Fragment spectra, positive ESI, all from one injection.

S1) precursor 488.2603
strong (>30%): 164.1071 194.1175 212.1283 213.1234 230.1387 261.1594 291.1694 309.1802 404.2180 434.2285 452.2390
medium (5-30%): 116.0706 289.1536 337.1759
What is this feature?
C22H38N3O9+; most likely C22H37N3O9 as [M+H]+. No structure assigned. tR 1.5 min.
Ranked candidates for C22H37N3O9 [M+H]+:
CC(C)CC(NCC(=O)C(O)C(O)C(O)CO)C(=O)N1CCCC1C(=O)N1CCCC1C(=O)O (in silico) 0.09
CCC(C)C(NCC(=O)C(O)C(O)C(O)CO)C(=O)N1CCCC1C(=O)N1CCCC1C(=O)O (in silico) 0.05
not listed 0.86
Fragment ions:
m/z 116.0706 C5H10NO2+
m/z 164.1071 C10H14NO+
m/z 194.1175 C11H16NO2+
m/z 212.1283 C11H18NO3+
m/z 213.1234 C10H17N2O3+
m/z 230.1387 C11H20NO4+
m/z 261.1594 C15H21N2O2+
m/z 291.1694 C16H23N2O3+
m/z 309.1802 C16H25N2O4+
m/z 337.1759 C17H25N2O5+
m/z 404.2180 C21H30N3O5+ (CH8O4 lost)
m/z 434.2285 C22H32N3O6+ (3 H2O lost)
m/z 452.2390 C22H34N3O7+ (2 H2O lost)

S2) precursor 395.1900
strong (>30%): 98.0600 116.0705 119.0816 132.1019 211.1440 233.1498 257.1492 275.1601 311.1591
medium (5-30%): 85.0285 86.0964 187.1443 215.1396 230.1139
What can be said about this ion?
Ion formula probably C18H27N4O6+. This scan alone may not settle the call. tR 1.5 min.
Ranked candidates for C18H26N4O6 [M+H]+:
Thr-Gln-Phe, CC(O)C(N)C(=O)NC(CCC(N)=O)C(=O)NC(Cc1ccccc1)C(=O)O 0.38
not listed 0.62
Fragment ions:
m/z 85.0285 C4H5O2+
m/z 86.0964 C5H12N+
m/z 98.0600 C5H8NO+
m/z 116.0705 C5H10NO2+
m/z 119.0816 C4H11N2O2+
m/z 132.1019 C6H14NO2+
m/z 187.1443 C9H19N2O2+
m/z 211.1440 C11H19N2O2+
m/z 215.1396 C10H19N2O3+
m/z 230.1139 C9H16N3O4+
m/z 233.1498 C10H21N2O4+
m/z 257.1492 C12H21N2O4+
m/z 275.1601 C12H23N2O5+
m/z 311.1591 C15H23N2O5+ (C3H4N2O lost)

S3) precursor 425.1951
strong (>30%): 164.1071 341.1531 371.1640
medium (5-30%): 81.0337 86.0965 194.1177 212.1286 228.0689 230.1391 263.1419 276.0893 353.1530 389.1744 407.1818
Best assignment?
Ion formula probably C17H33N2O8S+. tR 1.5 min.
Fragment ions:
m/z 81.0337 C5H5O+
m/z 86.0965 C5H12N+
m/z 164.1071 C10H14NO+
m/z 194.1177 C11H16NO2+
m/z 212.1286 C11H18NO3+
m/z 228.0689 C10H14NO3S+
m/z 230.1391 C11H20NO4+
m/z 263.1419 C11H23N2O3S+
m/z 276.0893 C11H18NO5S+
m/z 341.1531 C16H25N2O4S+ (CH8O4 lost)
m/z 353.1530 C17H25N2O4S+ (H8O4 lost)
m/z 371.1640 C17H27N2O5S+ (3 H2O lost)
m/z 389.1744 C17H29N2O6S+ (2 H2O lost)

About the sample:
Organism: Zea mays, Bacillus subtilis
Mass spectrometer: Q-Exactive
Preparation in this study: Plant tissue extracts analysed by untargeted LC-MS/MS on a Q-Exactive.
Time: time point T1
Material: seed
Title: Corn Time Laps II
Keywords: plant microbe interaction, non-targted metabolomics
